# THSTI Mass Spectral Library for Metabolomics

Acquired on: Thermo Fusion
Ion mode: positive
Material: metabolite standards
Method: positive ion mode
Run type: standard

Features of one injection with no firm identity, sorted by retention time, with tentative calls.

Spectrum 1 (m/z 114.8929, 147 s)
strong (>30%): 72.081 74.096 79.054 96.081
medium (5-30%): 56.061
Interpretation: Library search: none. No formula scored well.

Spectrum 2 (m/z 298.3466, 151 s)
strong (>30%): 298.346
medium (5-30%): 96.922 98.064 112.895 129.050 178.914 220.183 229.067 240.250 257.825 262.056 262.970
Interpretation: Best ion formula, uncertain: C20H44N+.

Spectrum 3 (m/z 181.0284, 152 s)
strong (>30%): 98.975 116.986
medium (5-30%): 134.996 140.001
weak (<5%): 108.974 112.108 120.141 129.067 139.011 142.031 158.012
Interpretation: Reads as calcium adduct ion (CaC6H9N2O2+).

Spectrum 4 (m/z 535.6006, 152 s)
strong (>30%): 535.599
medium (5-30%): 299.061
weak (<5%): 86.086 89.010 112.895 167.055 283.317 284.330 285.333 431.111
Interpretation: Likely siloxane background ion.

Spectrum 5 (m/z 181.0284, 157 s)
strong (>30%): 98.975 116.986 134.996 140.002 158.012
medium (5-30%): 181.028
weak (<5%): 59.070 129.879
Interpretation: Reads as calcium adduct ion (CaC6H9N2O2+).

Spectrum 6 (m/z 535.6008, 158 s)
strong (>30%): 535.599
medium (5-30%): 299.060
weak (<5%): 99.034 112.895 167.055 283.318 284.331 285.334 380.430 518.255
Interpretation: Likely siloxane background ion.

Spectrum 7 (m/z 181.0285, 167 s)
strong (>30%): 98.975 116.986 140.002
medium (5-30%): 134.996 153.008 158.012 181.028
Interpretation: Reads as calcium adduct ion (CaC6H9N2O2+).

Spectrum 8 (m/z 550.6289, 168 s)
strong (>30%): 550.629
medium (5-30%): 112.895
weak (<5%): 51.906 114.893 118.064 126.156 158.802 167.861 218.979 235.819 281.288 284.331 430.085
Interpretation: Best ion formula, uncertain: C38H80N+.
